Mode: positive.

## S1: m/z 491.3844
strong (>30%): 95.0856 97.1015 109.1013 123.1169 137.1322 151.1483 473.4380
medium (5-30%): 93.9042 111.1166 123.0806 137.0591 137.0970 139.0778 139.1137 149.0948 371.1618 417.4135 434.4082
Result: Small ions: 151.1483 C11H19+, 137.1322 C10H17+, 137.0970 C9H13O+, 123.1169 C9H15+, 111.1166 C8H15+, 109.1013 C8H13+, 97.1015 C7H13+, 95.0856 C7H11+. Observed at 42.0 min.

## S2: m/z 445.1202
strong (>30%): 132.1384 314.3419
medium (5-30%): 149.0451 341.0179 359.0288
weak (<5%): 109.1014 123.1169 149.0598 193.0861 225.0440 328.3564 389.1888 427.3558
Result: Likely siloxane background ion. Observed at 42.1 min.

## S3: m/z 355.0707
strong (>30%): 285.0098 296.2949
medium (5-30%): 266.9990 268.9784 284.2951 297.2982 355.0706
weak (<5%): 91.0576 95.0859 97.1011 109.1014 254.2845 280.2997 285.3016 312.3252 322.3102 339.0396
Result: Likely siloxane background ion. Observed at 42.2 min.

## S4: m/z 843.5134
strong (>30%): 120.9662 339.2898 [C21H39O3+] 385.2741 407.2561 459.2481 505.2331
medium (5-30%): 184.0733 195.0030 [C3H9NaO6P+] 283.0198 361.2715 487.2227
weak (<5%): 119.0856 121.1013 176.9928 227.2006 [C14H27O2+] 265.2516 425.2648 441.2379
Result: C46H77NaO10P+; most likely C46H77O10P as [M+Na]+. No structure assigned. Class: Glycerophospholipids. Observed at 42.4 min.

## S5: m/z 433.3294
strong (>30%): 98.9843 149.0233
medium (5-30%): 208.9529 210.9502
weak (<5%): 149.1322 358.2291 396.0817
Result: Best ion formula, uncertain: C27H45O4+. This scan alone may not settle the call. Much of the strong signal is not assigned to this ion. Observed at 42.6 min.

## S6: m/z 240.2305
strong (>30%): 181.1822
medium (5-30%): 182.0332 222.2041 223.2047 [C15H27O+ (NH3 lost)]
weak (<5%): 127.8615 156.1881 163.2011 166.1817 169.2022 179.1791 195.1839 198.2509 204.1645 223.8778
Result: Best ion formula, uncertain: C15H30NO+. This scan alone may not settle the call. Observed at 42.7 min.

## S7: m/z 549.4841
strong (>30%): 549.4883 [C35H65O4+ (precursor)]
medium (5-30%): 95.0857 [C7H11+] 97.1013 [C7H13+] 109.1013 [C8H13+] 111.1167 [C8H15+] 121.1015 [C9H13+] 123.1170 [C9H15+] 135.1169 [C10H15+] 211.2053 [C14H27O+] 265.2535 [C18H33O+] 493.2505
weak (<5%): 107.0854 [C8H11+] 137.1320 [C10H17+] 149.1323 [C11H17+] 237.2223 [C16H29O+] 239.2383 [C16H31O+] 247.2401 437.1867
Result: C35H65O4+; most likely C35H66O5 as [M+H-H2O]+. No structure assigned. Class: Glycerolipids. Observed at 42.7 min.

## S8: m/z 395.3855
strong (>30%): 377.3806 [C26H49O+ (H2O lost)]
medium (5-30%): 123.1374 125.1283 137.1530 149.1023 151.1521 165.1626 191.2203 233.2686 335.1924 337.3304 339.2669 363.4110 378.3701
weak (<5%): 97.0891 109.0644 [C7H9O+] 167.1477 321.3965
Result: C26H51O2+; most likely C26H50O2 as [M+H]+. No structure assigned. This scan alone may not settle the call. Observed at 42.8 min.

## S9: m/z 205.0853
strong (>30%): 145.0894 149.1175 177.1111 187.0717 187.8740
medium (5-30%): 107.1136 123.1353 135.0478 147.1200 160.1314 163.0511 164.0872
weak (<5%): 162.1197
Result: Best ion formula, uncertain: C12H13O3+. This scan alone may not settle the call. Much of the strong signal is not assigned to this ion. Observed at 42.9 min.

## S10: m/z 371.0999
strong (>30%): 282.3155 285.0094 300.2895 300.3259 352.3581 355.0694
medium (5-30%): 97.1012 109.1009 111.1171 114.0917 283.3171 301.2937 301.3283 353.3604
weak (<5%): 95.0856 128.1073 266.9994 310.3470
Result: Likely siloxane background ion. This scan alone may not settle the call. Observed at 43.0 min.

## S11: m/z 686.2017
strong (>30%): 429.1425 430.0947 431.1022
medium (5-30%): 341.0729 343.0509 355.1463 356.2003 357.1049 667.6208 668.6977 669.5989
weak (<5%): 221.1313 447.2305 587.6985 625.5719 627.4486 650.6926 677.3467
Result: Likely siloxane background ion. This scan alone may not settle the call. Observed at 43.1 min.

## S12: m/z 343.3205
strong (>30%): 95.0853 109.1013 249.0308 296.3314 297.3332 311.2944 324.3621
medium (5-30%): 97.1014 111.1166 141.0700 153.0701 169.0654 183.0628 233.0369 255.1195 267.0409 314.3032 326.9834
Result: Composition C21H43O3+; not identified further. Observed at 43.4 min.

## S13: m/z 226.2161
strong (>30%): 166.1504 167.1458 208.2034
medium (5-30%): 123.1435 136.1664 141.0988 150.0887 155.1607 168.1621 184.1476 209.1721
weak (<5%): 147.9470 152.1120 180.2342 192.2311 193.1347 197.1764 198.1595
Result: Best ion formula, uncertain: C14H28NO+. This scan alone may not settle the call. Much of the strong signal is not assigned to this ion. Observed at 43.5 min.

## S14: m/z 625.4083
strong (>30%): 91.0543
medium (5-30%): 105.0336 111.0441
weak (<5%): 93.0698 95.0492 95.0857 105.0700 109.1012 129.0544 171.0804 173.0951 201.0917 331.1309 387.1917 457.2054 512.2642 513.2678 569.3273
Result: Small ions: 91.0543 C7H7+. Tentative formulas, best first: C38H57O7+ (80% of fragment height). Observed at 43.6 min.

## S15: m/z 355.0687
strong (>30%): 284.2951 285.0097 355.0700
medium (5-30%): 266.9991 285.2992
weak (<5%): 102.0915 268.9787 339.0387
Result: Likely siloxane background ion. Observed at 43.6 min.

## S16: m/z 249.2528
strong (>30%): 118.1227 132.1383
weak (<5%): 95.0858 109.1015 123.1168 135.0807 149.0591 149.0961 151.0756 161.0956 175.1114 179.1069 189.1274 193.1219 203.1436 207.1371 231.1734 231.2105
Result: Small ions: 132.1383 C7H18NO+, 118.1227 C6H16NO+. Observed at 43.7 min.

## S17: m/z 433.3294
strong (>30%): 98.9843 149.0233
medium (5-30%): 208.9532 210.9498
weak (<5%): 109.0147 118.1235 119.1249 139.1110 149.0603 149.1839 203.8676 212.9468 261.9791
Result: Tentative formulas, best first: C25H46NaO4+ (53% of fragment height). Observed at 43.7 min.

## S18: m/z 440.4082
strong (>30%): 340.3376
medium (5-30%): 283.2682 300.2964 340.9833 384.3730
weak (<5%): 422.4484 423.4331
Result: Best ion formula, uncertain: C27H54NO3+. This scan alone may not settle the call. Much of the strong signal is not assigned to this ion. Observed at 43.7 min.

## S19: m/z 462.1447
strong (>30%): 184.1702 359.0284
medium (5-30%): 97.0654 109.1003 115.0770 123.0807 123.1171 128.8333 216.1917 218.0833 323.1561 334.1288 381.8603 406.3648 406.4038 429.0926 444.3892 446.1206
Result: Small ions: 123.1171 C9H15+, 97.0654 C6H9O+. Observed at 43.9 min.

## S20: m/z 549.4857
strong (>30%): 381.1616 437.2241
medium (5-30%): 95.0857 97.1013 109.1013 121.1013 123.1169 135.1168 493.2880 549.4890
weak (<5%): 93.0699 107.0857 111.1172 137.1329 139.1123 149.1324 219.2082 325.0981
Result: Small ions: 135.1168 C10H15+, 123.1169 C9H15+, 121.1013 C9H13+, 109.1013 C8H13+, 97.1013 C7H13+, 95.0857 C7H11+. Observed at 43.9 min.

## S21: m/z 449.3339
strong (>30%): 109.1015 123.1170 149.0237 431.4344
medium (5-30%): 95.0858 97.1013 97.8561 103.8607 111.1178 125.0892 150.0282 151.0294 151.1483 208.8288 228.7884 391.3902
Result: Small ions: 151.1483 C11H19+, 123.1170 C9H15+, 111.1178 C8H15+, 109.1015 C8H13+, 97.1013 C7H13+, 95.0858 C7H11+. Observed at 44.0 min.

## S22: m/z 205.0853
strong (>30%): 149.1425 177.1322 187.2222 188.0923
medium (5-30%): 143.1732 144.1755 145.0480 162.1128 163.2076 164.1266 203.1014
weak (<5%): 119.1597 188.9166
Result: Best ion formula, uncertain: C12H13O3+. This scan alone may not settle the call. Much of the strong signal is not assigned to this ion. Observed at 44.0 min.

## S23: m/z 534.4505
strong (>30%): 264.2689 [C18H34N+]
medium (5-30%): 133.9857 186.2108 317.3249 363.1156 366.2531 405.1974 525.8411
Result: Best ion formula, uncertain: C33H60NO4+. This scan alone may not settle the call. Observed at 44.3 min.

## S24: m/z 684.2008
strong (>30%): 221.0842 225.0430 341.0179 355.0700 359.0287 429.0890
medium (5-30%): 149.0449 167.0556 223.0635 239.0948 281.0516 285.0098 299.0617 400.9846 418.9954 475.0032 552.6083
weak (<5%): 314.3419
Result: Likely siloxane background ion. Observed at 44.4 min.

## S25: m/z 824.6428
strong (>30%): 227.1071 [C15H15O2+] 255.1941 [C15H27O3+]
medium (5-30%): 765.5714 [C41H81O12+ (C3H9N lost)] 807.6072
weak (<5%): 271.2469 299.2416 359.3884 387.2725 641.6148 737.5852 739.6726 766.5927 806.6427 824.6366 [C44H90NO12+ (precursor)]
Result: C44H90NO12+; most likely C44H86O12 as [M+NH4]+. No structure assigned. Class: Glycerolipids. This scan alone may not settle the call. Observed at 44.6 min.
Candidates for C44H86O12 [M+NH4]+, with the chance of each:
  CCCCCCCCCCCCCC(=O)OCCOCCOCCOCCOCCOCCOCCOCCOCCOC(=O)CCCCCCCCCCC (in silico), p=0.19
  other, p=0.81

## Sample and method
Species: Homo sapiens
Instrument: LTQ Orbitrap Velos
This injection: treatment: mock infection (control); method: lipidomics LC-MS/MS, HSST3 column, positive mode; time: 12 h; material: primary lung fibroblasts
Title: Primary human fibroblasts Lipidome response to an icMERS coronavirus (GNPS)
